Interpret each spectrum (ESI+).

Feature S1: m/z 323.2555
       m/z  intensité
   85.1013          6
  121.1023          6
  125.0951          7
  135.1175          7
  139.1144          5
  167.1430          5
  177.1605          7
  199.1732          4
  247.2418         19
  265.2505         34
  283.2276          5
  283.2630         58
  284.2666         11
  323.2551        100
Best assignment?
Best ion formula, uncertain: C18H36NaO3+. Estimated probability 0.85. Retention time: 8.5 min.
Assigned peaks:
- m/z 85.1013 C6H13+
- m/z 125.0951 C8H13O+
- m/z 167.1430 C11H19O+
- m/z 247.2418 C18H31+
- m/z 265.2505 C18H33O+
- m/z 283.2630 C18H35O2+
- m/z 323.2551 C18H36NaO3+ (precursor)

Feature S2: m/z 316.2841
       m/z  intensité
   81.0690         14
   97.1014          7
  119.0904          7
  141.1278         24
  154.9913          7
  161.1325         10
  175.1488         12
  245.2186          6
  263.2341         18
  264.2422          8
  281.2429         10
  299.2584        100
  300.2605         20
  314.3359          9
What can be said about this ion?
C18H38NO3+; most likely C18H34O3 as [M+NH4]+. No structure assigned. Likely class: Fatty Acyls. Estimated probability 0.84. Retention time: 8.8 min.
Assigned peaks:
- m/z 81.0690 C6H9+
- m/z 97.1014 C7H13+
- m/z 141.1278 C9H17O+
- m/z 161.1325 C12H17+
- m/z 299.2584 C18H35O3+
Chance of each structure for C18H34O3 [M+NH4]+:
- FA 18:1+1O, CCCCCCCCC1OC1CCCCCCCC(=O)O 0.30
- 10-Oxooctadecanoic acid, CCCCCCCCC(=O)CCCCCCCCC(=O)O 0.10
- 12-Oxooctadecanoic acid, CCCCCCC(=O)CCCCCCCCCCC(=O)O 0.10
- 6-keto stearic acid, CCCCCCCCCCCCC(=O)CCCCC(=O)O 0.04
- 13-oxo-octadecanoic acid, CCCCCC(=O)CCCCCCCCCCCC(=O)O 0.03
- none of these 0.43

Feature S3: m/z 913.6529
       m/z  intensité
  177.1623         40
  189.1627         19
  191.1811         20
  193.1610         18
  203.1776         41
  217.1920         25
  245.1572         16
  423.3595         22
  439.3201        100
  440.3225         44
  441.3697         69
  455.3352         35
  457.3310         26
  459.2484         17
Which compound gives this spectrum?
Unassigned. Retention time: 8.5 min.

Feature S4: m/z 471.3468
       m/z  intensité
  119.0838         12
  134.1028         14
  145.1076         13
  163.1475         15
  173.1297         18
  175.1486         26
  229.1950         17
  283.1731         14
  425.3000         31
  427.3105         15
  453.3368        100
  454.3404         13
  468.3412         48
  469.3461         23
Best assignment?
Composition C30H47O4+; not identified further. Much of the strong signal is not assigned to this ion. Retention time: 8.5 min.

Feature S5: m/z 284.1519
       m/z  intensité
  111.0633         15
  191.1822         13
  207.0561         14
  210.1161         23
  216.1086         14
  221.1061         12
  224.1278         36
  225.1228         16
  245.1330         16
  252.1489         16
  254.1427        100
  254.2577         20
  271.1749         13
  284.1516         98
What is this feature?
No annotation. Retention time: 8.8 min.

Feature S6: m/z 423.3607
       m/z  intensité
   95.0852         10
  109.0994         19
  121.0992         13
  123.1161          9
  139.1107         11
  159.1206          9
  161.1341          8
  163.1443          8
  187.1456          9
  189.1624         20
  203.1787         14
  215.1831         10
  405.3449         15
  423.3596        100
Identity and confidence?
Best ion formula, uncertain: C30H47O+. Retention time: 8.5 min.

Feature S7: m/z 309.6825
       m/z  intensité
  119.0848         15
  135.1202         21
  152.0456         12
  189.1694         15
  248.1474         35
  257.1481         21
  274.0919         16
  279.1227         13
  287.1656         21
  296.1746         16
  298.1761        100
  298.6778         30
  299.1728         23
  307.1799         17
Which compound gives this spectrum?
Unassigned. Retention time: 7.6 min.

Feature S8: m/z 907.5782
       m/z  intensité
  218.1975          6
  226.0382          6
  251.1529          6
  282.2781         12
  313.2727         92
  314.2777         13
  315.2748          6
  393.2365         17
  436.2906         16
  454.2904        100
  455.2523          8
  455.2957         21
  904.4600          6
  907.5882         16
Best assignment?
Best ion formula, uncertain: C42H89N2O14P2+. Estimated probability 0.72. Retention time: 7.5 min.
Assigned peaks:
- m/z 226.0382 C6H14NO4P2+
- m/z 251.1529 C17H19N2+
- m/z 282.2781 C18H36NO+
- m/z 313.2727 C19H37O3+
- m/z 393.2365 C21H33N2O5+
- m/z 436.2906 C21H42NO8+
- m/z 454.2904 C21H45NO7P+

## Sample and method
Sample origin: Mus musculus
MS platform: maXis
Dataset: CalTech murine model autism study
Repository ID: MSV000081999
